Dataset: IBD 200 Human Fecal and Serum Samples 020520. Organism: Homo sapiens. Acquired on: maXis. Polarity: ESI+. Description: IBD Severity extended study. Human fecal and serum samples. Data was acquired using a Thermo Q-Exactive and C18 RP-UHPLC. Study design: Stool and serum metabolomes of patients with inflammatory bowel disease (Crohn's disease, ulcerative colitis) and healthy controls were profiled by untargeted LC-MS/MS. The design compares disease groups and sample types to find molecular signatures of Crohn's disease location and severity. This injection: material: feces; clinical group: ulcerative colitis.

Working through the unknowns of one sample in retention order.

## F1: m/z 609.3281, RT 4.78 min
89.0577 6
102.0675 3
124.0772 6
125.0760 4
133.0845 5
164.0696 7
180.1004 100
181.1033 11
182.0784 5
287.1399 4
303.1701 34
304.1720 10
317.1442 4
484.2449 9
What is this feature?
Peaks explained: 303.1701 C22H23O+, 180.1004 C10H14NO2+. Ion C33H45N4O7+, likely [M+H]+ of C33H44N4O7; structure open.
Candidates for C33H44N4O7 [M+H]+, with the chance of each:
  CCC1=C(C)C(Cc2[nH]c(Cc3[nH]c(CC4NC(=O)C(C)=C4CCO)c(C)c3CCC(=O)O)c(CCC(=O)O)c2C)NC1=O, p=0.30
  CC=C1C(=O)NC(Cc2[nH]c(Cc3[nH]c(=CC4NC(=O)C(C)C4CC)c(=CO)c3CCC(=O)O)c(CCC(=O)O)c2C)C1C, p=0.04
  CCC1C(=O)NC(Cc2[nH]c(Cc3[nH]c(C=C4NC(=O)C(C)C4CC)c(C)c3CCC(=O)O)c(CCC(=O)O)c2C)C1=CO, p=0.04
  none of these, p=0.62

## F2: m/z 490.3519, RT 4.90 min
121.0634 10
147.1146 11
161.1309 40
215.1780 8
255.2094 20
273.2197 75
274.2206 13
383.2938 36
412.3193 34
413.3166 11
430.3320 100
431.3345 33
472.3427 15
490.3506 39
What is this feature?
Ion C29H48NO5+, likely [M+H]+ of C29H47NO5; structure open.

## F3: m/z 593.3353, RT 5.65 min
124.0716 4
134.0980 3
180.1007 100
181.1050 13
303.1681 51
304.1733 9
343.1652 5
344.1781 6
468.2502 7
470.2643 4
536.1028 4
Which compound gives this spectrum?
Tentatively Urobilinogen, CCC1=C(C)C(Cc2[nH]c(Cc3[nH]c(CC4NC(=O)C(C)=C4CC)c(C)c3CCC(=O)O)c(CCC(=O)O)c2C)NC1=O (C33H44N4O6, [M+H]+).
Candidates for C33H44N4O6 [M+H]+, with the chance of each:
  Urobilinogen, CCC1=C(C)C(Cc2[nH]c(Cc3[nH]c(CC4NC(=O)C(C)=C4CC)c(C)c3CCC(=O)O)c(CCC(=O)O)c2C)NC1=O, p=0.64
  CCC1=C(C)C(Cc2[nH]c(Cc3[nH]c(CC4NC(=O)C(CC)=C4C)c(C)c3CCC(=O)O)c(CCC(=O)O)c2C)NC1=O, p=0.06
  none of these, p=0.30

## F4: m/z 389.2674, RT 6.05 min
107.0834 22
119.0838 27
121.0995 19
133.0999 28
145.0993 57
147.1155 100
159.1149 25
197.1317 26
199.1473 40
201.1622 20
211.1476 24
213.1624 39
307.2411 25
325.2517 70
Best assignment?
Main product ions: 147.1155 C11H15+, 145.0993 C11H13+. Tentatively 3,12-Diketocholanic acid, CC(CCC(=O)O)C1CCC2C3CCC4CC(=O)CCC4(C)C3CC(=O)C12C (C24H36O4, [M+H]+).
Candidates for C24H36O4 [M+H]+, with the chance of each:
  3,12-Diketocholanic acid, CC(CCC(=O)O)C1CCC2C3CCC4CC(=O)CCC4(C)C3CC(=O)C12C, p=0.68
  7,12-Dioxo-5beta-cholan-24-oic acid, CC(CCC(=O)O)C1CCC2C3C(=O)CC4CCCCC4(C)C3CC(=O)C12C, p=0.03
  none of these, p=0.29

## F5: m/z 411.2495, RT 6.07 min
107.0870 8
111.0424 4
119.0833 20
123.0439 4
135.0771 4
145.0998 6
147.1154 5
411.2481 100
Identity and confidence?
Best ion formula, uncertain: C24H36NaO4+. A better scan would help confirm this.

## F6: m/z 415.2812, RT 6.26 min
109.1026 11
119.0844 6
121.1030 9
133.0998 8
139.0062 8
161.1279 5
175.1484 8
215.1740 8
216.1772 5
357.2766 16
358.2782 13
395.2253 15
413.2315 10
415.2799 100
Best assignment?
[M+Na]+ of C24H40O4; a weak lead is Deoxycholic acid, CC(CCC(=O)O)C1CCC2C3CCC4CC(O)CCC4(C)C3CC(O)C12C or something close to it.

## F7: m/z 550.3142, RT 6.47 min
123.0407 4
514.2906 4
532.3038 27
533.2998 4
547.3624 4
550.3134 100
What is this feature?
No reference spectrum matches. Formula candidates: C24H49NNaO11+, score 0.28; C28H49NNaO6S+, score 0.11. Mass differences fit 2 H2O to 514.2906.

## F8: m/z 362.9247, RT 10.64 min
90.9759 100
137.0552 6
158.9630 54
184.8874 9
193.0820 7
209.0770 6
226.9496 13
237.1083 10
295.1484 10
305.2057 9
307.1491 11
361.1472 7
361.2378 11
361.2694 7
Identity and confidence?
Likely inorganic or metal-containing ion.

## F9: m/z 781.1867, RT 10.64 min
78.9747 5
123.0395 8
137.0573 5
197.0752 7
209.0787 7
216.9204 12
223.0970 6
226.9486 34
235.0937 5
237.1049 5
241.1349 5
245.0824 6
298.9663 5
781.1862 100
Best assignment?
Likely siloxane background ion. A better scan would help confirm this.

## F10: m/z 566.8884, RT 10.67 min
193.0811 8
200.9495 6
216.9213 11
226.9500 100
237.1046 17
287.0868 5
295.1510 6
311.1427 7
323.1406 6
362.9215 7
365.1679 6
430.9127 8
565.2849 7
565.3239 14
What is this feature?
Likely inorganic or metal-containing ion. A better scan would help confirm this.

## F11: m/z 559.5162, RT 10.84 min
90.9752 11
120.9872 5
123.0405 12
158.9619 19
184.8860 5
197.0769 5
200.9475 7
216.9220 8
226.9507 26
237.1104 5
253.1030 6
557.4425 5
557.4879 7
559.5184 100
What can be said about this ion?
Likely inorganic or metal-containing ion. A better scan would help confirm this.

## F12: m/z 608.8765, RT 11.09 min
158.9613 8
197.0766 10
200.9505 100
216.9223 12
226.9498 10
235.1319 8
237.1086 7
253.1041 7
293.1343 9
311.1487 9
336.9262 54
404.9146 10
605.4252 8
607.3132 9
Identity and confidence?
Likely inorganic or metal-containing ion. A better scan would help confirm this.

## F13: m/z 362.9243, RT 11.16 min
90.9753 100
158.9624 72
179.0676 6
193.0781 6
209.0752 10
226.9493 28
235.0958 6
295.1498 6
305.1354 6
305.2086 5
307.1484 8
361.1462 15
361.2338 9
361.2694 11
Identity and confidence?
Likely inorganic or metal-containing ion.

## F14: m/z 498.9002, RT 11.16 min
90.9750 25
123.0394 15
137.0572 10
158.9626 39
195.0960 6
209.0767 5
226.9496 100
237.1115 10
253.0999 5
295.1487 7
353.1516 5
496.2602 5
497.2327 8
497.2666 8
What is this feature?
Reads as salt cluster ion (C7H7O14Na8+).

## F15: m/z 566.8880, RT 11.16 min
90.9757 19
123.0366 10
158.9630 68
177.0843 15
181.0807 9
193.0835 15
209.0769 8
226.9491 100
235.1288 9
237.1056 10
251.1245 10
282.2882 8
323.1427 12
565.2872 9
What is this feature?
Likely inorganic or metal-containing ion. A better scan would help confirm this.
